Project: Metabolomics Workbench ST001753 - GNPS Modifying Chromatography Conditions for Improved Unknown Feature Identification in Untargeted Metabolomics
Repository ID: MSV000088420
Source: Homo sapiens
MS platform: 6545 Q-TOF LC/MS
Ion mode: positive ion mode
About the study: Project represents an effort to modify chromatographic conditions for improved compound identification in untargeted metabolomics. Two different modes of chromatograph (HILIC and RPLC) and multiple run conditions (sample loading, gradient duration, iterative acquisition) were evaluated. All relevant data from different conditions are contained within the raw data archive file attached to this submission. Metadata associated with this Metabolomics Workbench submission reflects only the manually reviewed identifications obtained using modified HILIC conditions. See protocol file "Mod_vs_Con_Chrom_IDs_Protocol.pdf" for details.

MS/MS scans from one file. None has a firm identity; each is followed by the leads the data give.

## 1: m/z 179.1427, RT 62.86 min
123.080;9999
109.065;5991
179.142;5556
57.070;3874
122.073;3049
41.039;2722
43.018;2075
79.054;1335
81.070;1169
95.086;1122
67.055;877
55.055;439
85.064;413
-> Likely formula C12H18O ([M+H]+, ion C12H19O+). Confidence 0.82.
Peak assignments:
41.039 C3H5+ (C9H14O lost)
43.018 C2H3O+ (C10H16 lost)
55.055 C4H7+ (C8H12O lost)
57.070 C4H9+ (C8H10O lost)
67.055 C5H7+ (C7H12O lost)
79.054 C6H7+ (C6H12O lost)
81.070 C6H9+ (C6H10O lost)
85.064 C5H9O+ (C7H10 lost)
95.086 C7H11+ (C5H8O lost)
109.065 C7H9O+ (C5H10 lost)
123.080 C8H11O+ (C4H8 lost)
179.142 precursor

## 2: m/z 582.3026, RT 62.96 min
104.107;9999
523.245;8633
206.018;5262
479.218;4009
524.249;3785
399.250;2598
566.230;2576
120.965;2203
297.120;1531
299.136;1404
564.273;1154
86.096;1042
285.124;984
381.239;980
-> By mass alone: 104.107 C5H14NO+, 86.096 C5H12N+. Formula: undetermined. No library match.

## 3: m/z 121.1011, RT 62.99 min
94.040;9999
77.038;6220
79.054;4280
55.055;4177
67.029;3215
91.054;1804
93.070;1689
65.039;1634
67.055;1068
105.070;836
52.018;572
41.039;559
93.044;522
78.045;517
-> The ion is C9H13+. Confidence 1.00.
Peak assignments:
41.039 C3H5+ (C6H8 lost)
55.055 C4H7+ (C5H6 lost)
65.039 C5H5+ (C4H8 lost)
67.055 C5H7+ (C4H6 lost)
77.038 C6H5+ (C3H8 lost)
79.054 C6H7+ (C3H6 lost)
91.054 C7H7+ (C2H6 lost)
93.070 C7H9+ (C2H4 lost)
105.070 C8H9+ (CH4 lost)

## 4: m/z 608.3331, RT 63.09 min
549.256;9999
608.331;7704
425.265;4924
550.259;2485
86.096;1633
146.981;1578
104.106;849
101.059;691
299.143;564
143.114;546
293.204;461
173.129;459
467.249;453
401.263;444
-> A weak lead: PC 22:4, C30H52NO8P, [M+Na]+. Confidence 0.64.
Peak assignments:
86.096 C5H12N+
101.059 C5H9O2+
104.106 C5H14NO+
146.981 C2H5NaO4P+
299.143 C22H19O+
549.256 C27H43NaO8P+ (C3H9N lost)
608.331 precursor

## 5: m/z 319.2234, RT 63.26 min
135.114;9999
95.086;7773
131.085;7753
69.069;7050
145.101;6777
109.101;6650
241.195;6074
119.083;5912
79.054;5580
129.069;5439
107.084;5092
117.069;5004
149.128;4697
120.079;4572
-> By mass alone: 109.101 C8H13+, 95.086 C7H11+, 79.054 C6H7+, 69.069 C5H9+. Formula candidates: C18H32NaO3+ 0.11. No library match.

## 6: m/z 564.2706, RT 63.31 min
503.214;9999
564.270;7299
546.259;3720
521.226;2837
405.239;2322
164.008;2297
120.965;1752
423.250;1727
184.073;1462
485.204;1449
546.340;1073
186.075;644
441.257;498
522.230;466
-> Ion formula probably C27H44NNaO8P+. Confidence 0.57.
Peak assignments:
164.008 C2H8NNaO4P+
186.075 C8H12NO4+
423.250 C25H36NaO4+ (C2H8NO4P lost)
503.214 C25H37NaO7P+ (C2H7NO lost)
521.226 C25H39NaO8P+ (C2H5N lost)
546.259 C27H42NNaO7P+ (H2O lost)
564.270 precursor

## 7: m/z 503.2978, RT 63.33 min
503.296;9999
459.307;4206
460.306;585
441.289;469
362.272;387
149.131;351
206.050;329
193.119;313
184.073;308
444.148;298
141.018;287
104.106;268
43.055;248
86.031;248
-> Ion formula probably C27H44NaO7+. Confidence 0.54.
Peak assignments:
43.055 C3H7+
141.018 C6H5O4+
193.119 C10H18NaO2+
459.307 C26H44NaO5+ (CO2 lost)
503.296 precursor

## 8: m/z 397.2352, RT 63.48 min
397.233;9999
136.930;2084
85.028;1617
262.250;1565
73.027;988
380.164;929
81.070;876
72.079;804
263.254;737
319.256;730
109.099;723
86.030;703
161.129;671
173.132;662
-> By mass alone: 85.028 C4H5O2+, 81.070 C6H9+. Formula: undetermined. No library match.

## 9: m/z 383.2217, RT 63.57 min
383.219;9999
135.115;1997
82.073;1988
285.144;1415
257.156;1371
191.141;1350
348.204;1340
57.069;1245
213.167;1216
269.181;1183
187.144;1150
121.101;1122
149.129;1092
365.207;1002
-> Ion formula probably C24H31O4+.

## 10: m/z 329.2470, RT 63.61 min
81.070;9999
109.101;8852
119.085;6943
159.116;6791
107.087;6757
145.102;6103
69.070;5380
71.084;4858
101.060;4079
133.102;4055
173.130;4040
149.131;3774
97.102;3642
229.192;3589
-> Ion formula probably C22H33O2+. Confidence 0.83.
Peak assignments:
69.070 C5H9+
71.084 C5H11+
81.070 C6H9+
97.102 C7H13+
101.060 C5H9O2+
109.101 C8H13+
119.085 C9H11+
133.102 C10H13+ (C12H20O2 lost)
145.102 C11H13+ (C11H20O2 lost)
159.116 C12H15+ (C10H18O2 lost)

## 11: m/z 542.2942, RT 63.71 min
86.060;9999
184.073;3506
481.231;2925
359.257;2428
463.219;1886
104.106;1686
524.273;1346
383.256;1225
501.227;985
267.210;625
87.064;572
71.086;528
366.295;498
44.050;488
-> By mass alone: 104.106 C5H14NO+, 86.060 C4H8NO+, 71.086 C5H11+. Formula: undetermined. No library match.

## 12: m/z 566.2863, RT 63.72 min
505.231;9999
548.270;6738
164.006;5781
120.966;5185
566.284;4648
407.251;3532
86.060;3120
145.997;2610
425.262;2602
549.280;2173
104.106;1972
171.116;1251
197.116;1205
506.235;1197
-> By mass alone: 171.116 C13H15+, 104.106 C5H14NO+, 86.060 C4H8NO+. Formula: undetermined. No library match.

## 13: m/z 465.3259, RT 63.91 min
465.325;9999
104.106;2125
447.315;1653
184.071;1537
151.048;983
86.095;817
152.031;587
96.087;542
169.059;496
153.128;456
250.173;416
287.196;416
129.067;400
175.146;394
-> Losses from the precursor: H2O to 447.315. By mass alone: 104.106 C5H14NO+, 86.095 C5H12N+. Formula: undetermined. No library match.

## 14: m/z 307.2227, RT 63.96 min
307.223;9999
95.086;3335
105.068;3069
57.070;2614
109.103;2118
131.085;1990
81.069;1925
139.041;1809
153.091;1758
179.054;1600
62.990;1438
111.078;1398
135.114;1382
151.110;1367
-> By mass alone: 95.086 C7H11+, 57.070 C4H9+. Formula: undetermined. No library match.

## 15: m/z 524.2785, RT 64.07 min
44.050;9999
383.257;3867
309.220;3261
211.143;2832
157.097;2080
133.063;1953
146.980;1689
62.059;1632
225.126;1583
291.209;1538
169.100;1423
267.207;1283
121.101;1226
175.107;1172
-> Losses from the precursor: C2H8NO4P to 383.257. By mass alone: 121.101 C9H13+, 62.059 C2H8NO+, 44.050 C2H6N+. Formula candidates: C26H42N3O6S+ 0.09. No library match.

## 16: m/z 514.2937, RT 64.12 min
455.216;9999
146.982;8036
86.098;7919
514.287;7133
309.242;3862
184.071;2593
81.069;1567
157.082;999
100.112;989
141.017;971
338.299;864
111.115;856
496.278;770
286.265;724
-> By mass alone: 100.112 C6H14N+, 86.098 C5H12N+. Formula: undetermined. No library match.

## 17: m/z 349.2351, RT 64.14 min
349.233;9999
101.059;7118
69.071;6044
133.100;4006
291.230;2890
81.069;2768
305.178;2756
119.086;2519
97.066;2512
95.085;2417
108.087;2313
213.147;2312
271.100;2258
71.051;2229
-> By mass alone: 119.086 C9H11+, 97.066 C6H9O+, 69.071 C5H9+. Formula: undetermined. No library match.

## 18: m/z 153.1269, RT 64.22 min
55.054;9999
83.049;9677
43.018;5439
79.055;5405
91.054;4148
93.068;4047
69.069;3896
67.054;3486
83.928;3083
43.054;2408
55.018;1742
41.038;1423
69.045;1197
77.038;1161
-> Likely formula C10H16O ([M+H]+, ion C10H17O+). Confidence 0.72.
Peak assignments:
41.038 C3H5+ (C7H12O lost)
43.018 C2H3O+ (C8H14 lost)
43.054 C3H7+ (C7H10O lost)
55.018 C3H3O+ (C7H14 lost)
55.054 C4H7+ (C6H10O lost)
67.054 C5H7+ (C5H10O lost)
69.069 C5H9+ (C5H8O lost)
77.038 C6H5+ (C4H12O lost)
79.055 C6H7+ (C4H10O lost)
83.049 C5H7O+ (C5H10 lost)
91.054 C7H7+ (C3H10O lost)

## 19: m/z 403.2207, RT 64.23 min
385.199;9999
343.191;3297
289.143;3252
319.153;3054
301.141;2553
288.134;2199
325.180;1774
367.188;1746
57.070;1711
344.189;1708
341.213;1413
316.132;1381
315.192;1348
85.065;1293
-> By mass alone: 57.070 C4H9+. Formula: undetermined. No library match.

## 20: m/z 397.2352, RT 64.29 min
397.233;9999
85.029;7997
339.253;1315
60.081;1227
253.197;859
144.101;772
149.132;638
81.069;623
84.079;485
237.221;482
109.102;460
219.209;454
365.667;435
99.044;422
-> By mass alone: 149.132 C11H17+, 109.102 C8H13+, 85.029 C4H5O2+, 84.079 C5H10N+, 81.069 C6H9+, 60.081 C3H10N+. Formula: undetermined. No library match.

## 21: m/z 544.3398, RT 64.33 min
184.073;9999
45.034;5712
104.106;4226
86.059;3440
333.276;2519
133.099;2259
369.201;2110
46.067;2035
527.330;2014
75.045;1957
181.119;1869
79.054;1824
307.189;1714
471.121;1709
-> By mass alone: 104.106 C5H14NO+, 86.059 C4H8NO+, 79.054 C6H7+, 45.034 C2H5O+. Formula candidates: C26H52NNaO7P+ 0.11. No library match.

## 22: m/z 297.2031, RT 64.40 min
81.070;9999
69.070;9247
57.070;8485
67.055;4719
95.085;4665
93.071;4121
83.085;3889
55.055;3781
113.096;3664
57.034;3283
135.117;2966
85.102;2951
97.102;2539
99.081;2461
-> By mass alone: 99.081 C6H11O+, 97.102 C7H13+, 95.085 C7H11+, 83.085 C6H11+, 81.070 C6H9+, 69.070 C5H9+, 67.055 C5H7+, 57.070 C4H9+, 57.034 C3H5O+, 55.055 C4H7+. Formula candidates: C17H29O4+ 0.19. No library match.

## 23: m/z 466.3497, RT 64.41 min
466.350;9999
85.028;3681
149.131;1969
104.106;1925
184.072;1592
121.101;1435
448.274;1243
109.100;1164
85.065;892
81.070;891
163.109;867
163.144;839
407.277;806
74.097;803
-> Losses from the precursor: C3H9N to 407.277. By mass alone: 121.101 C9H13+, 104.106 C5H14NO+, 85.028 C4H5O2+, 81.070 C6H9+, 74.097 C4H12N+. Formula: undetermined. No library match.

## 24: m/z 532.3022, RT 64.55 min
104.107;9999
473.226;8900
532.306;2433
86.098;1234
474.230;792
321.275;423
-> Likely formula C24H48NO8P ([M+Na]+, ion C24H48NNaO8P+). Confidence 0.87.
Peak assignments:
86.098 C5H12N+
104.107 C5H14NO+
321.275 C19H38NaO2+
473.226 C21H39NaO8P+ (C3H9N lost)
532.306 precursor

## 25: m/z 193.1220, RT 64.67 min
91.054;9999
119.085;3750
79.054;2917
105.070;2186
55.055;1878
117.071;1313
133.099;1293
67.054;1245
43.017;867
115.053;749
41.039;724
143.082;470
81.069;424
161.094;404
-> Ion formula probably C12H17O2+. The call may need more than this one scan. Confidence 0.66.
Peak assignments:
41.039 C3H5+ (C9H12O2 lost)
43.017 C2H3O+ (C10H14O lost)
55.055 C4H7+ (C8H10O2 lost)
67.054 C5H7+ (C7H10O2 lost)
79.054 C6H7+ (C6H10O2 lost)
81.069 C6H9+ (C6H8O2 lost)
91.054 C7H7+ (C5H10O2 lost)
105.070 C8H9+ (C4H8O2 lost)
115.053 C9H7+ (C3H10O2 lost)
117.071 C9H9+ (C3H8O2 lost)
119.085 C9H11+ (C3H6O2 lost)

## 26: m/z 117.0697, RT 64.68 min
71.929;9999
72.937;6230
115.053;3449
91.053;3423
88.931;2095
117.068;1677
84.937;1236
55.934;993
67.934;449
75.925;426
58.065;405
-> Ion formula probably C9H9+. The call may need more than this one scan. Some main peaks are unassigned, so the spectrum may be mixed.

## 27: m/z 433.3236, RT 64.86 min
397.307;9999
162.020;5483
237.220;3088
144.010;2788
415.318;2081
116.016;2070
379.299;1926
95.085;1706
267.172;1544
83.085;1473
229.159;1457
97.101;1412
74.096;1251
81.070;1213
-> By mass alone: 97.101 C7H13+, 83.085 C6H11+, 81.070 C6H9+, 74.096 C4H12N+. Formula: undetermined. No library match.

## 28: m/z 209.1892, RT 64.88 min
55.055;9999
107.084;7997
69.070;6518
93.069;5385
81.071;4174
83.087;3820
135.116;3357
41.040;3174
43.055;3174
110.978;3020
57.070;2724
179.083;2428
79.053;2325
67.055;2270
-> Likely formula C14H24O ([M+H]+, ion C14H25O+). Confidence 0.83.
Peak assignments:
43.055 C3H7+ (C11H18O lost)
55.055 C4H7+ (C10H18O lost)
57.070 C4H9+ (C10H16O lost)
67.055 C5H7+ (C9H18O lost)
69.070 C5H9+ (C9H16O lost)
79.053 C6H7+ (C8H18O lost)
81.071 C6H9+ (C8H16O lost)
93.069 C7H9+ (C7H16O lost)
135.116 C10H15+ (C4H10O lost)

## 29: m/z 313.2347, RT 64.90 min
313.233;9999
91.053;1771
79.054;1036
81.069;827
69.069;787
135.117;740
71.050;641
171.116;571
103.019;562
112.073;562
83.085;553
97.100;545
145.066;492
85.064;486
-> Formula candidates: C18H33O4+ 0.67. Top candidate: [M+H]+ of C18H32O4. Under C18H33O4+: assigned ions: 171.116 C13H15+, 145.066 C10H9O+, 135.117 C10H15+, 97.100 C7H13+, 91.053 C7H7+, 85.064 C5H9O+, 83.085 C6H11+, 81.069 C6H9+, 79.054 C6H7+, 71.050 C4H7O+, 69.069 C5H9+. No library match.
